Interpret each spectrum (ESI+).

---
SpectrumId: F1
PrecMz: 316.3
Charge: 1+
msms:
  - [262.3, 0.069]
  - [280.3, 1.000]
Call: Best ion formula, uncertain: C18H38NO3+. This scan alone may not settle the call. tR 1823 s. Collision energy 35.

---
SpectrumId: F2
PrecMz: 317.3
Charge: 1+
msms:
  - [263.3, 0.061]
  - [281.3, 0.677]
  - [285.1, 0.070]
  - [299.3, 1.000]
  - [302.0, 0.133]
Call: Best ion formula, uncertain: C18H38NO3+. The selected precursor is its M+1 isotope peak. tR 1824 s. Collision energy 35.

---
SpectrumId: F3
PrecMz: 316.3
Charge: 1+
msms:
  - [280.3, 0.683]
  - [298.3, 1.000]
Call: Best ion formula, uncertain: C18H38NO3+. This scan alone may not settle the call. tR 1825 s. Collision energy 35.

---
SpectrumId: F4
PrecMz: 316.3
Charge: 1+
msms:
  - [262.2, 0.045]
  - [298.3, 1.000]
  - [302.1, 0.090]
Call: Best ion formula, uncertain: C18H38NO3+. This scan alone may not settle the call. tR 1826 s. Collision energy 35.

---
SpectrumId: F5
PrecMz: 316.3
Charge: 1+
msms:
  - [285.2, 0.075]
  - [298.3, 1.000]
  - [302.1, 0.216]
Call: Best ion formula, uncertain: C18H38NO3+. tR 1828 s. Collision energy 35.

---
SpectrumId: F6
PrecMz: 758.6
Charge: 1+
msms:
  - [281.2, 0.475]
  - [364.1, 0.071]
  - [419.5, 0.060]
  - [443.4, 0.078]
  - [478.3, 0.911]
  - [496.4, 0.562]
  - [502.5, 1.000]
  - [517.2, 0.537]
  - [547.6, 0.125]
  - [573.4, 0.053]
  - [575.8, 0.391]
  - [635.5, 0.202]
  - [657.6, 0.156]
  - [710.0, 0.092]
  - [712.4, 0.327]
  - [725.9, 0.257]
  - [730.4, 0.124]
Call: Best ion formula, uncertain: C42H81NO8P+. tR 1829 s. Collision energy 35.

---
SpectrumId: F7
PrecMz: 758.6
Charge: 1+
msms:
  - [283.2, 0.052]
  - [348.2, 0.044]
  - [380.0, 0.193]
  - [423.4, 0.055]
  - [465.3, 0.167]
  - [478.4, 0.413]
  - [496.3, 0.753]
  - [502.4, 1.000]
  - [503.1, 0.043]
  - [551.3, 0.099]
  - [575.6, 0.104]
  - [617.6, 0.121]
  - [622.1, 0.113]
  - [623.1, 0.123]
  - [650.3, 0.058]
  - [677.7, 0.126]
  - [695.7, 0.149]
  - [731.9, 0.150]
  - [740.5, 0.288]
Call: Best ion formula, uncertain: C42H81NO8P+. tR 1830 s. Collision energy 35.

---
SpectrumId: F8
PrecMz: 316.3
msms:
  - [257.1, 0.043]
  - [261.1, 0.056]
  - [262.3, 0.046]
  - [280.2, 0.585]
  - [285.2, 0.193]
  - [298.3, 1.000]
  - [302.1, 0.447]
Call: Best ion formula, uncertain: C18H38NO3+. This scan alone may not settle the call. tR 1831 s. Collision energy 35.

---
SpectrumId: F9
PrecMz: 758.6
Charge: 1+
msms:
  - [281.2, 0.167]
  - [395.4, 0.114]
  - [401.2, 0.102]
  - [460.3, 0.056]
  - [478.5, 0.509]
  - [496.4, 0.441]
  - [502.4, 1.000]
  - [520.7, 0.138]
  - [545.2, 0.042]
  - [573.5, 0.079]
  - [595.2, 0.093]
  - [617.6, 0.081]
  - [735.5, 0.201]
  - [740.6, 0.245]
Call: Best ion formula, uncertain: C42H81NO8P+. This scan alone may not settle the call. tR 1832 s. Collision energy 35.

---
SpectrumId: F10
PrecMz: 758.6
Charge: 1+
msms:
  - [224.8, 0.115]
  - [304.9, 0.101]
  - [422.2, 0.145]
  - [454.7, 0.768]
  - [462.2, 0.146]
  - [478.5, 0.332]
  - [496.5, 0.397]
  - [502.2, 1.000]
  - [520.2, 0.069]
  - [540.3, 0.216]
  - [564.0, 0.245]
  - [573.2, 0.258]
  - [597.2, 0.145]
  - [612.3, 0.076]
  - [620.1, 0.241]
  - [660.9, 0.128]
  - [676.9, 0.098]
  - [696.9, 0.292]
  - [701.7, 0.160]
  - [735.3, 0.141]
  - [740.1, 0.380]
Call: Best ion formula, uncertain: C42H81NO8P+. This scan alone may not settle the call. tR 1834 s. Collision energy 35.

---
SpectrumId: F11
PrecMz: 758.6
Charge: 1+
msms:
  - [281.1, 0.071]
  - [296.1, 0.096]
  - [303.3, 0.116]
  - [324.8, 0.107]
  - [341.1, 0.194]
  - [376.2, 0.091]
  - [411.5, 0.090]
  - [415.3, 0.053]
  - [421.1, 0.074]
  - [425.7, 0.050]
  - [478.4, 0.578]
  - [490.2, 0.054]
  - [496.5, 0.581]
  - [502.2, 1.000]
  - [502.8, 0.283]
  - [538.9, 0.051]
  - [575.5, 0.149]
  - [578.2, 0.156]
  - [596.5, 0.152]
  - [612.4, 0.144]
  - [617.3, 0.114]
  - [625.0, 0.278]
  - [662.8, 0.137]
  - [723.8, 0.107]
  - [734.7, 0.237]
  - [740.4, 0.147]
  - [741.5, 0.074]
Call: Best ion formula, uncertain: C42H81NO8P+. This scan alone may not settle the call. tR 1836 s. Collision energy 35.

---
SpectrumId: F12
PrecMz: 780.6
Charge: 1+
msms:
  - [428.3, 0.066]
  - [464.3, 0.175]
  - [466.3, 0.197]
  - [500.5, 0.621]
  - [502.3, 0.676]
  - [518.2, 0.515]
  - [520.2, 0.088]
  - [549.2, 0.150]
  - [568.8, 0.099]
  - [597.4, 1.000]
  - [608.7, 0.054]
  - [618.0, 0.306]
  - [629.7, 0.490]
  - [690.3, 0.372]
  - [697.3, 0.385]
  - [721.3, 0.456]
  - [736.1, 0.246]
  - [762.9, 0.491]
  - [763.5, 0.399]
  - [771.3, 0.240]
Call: Best ion formula, uncertain: C42H80NNaO8P+. This ion alone may not settle the call. tR 1837 s. Collision energy 35.

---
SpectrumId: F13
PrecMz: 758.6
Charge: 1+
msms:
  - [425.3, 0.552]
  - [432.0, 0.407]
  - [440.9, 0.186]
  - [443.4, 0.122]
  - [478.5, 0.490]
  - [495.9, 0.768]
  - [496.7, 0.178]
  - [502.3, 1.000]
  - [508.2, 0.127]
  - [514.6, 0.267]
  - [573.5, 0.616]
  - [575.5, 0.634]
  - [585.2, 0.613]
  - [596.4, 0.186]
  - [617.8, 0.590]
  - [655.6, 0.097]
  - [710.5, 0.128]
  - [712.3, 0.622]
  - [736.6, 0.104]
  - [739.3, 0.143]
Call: Best ion formula, uncertain: C42H81NO8P+. This scan alone may not settle the call. tR 1838 s. Collision energy 35.

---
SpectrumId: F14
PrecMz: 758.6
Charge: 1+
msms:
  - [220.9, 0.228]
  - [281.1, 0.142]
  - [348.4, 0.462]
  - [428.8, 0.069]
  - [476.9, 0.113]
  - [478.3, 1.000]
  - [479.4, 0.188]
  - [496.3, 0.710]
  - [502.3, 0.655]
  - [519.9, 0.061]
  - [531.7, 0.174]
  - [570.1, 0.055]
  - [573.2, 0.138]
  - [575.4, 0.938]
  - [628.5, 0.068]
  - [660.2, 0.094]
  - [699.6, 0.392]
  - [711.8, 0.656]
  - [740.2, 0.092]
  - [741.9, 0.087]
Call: Best ion formula, uncertain: C42H81NO8P+. This scan alone may not settle the call. tR 1840 s. Collision energy 35.

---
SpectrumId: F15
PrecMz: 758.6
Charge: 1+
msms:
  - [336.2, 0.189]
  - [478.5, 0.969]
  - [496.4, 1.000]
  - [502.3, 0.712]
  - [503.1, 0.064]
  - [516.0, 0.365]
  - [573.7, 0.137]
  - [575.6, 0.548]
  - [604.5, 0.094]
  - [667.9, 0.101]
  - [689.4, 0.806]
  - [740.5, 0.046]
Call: Best ion formula, uncertain: C42H81NO8P+. This scan alone may not settle the call. tR 1841 s. Collision energy 35.

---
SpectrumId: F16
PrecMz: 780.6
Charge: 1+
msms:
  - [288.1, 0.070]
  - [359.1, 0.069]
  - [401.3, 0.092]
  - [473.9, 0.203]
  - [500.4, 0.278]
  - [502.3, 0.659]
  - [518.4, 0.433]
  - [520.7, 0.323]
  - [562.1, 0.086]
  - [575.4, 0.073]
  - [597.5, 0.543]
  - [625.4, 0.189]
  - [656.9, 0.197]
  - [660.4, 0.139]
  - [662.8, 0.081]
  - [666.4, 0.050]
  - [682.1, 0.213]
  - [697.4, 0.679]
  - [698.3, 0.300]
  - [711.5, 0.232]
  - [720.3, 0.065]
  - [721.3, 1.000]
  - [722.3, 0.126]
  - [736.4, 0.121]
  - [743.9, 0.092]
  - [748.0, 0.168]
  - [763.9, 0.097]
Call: Best ion formula, uncertain: C42H80NNaO8P+. This ion alone may not settle the call. tR 1842 s. Collision energy 35.

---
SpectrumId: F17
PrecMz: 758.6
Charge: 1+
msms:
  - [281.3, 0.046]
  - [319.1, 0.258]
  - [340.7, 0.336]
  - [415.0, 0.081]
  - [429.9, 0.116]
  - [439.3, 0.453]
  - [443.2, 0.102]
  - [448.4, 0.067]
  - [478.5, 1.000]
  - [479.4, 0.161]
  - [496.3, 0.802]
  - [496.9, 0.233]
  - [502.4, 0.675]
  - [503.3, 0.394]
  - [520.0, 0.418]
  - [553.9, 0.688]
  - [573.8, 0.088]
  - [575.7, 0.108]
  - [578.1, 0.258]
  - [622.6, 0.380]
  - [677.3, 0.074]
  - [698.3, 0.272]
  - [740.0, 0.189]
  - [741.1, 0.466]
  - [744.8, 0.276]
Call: Best ion formula, uncertain: C42H81NO8P+. This scan alone may not settle the call. tR 1843 s. Collision energy 35.

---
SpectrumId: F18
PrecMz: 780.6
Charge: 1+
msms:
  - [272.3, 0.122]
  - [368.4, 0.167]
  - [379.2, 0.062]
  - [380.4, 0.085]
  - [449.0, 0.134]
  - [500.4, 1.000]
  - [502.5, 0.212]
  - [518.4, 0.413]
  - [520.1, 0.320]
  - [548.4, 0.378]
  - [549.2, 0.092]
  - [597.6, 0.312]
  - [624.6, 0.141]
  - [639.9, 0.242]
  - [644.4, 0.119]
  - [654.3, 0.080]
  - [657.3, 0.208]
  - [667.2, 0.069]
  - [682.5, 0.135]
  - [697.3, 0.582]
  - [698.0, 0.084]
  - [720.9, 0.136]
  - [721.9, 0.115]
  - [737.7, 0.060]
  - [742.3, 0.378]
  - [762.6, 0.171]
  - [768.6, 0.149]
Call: Best ion formula, uncertain: C42H80NNaO8P+. This ion alone may not settle the call. tR 1844 s. Collision energy 35.

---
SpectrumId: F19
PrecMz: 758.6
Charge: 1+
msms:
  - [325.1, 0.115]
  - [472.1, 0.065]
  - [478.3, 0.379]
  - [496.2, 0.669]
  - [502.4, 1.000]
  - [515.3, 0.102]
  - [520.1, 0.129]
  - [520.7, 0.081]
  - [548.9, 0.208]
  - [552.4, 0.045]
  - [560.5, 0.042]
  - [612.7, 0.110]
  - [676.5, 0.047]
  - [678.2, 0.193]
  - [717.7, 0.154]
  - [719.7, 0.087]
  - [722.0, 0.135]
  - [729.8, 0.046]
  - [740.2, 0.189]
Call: Best ion formula, uncertain: C42H81NO8P+. This scan alone may not settle the call. tR 1845 s. Collision energy 35.

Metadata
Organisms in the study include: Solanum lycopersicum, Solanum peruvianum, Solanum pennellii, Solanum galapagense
Acquired on: LTQ-FT (Thermo Fisher Scientific)
Sample: cultivar: LA1408; tissue: fruit; organism: Solanum galapagense
Study: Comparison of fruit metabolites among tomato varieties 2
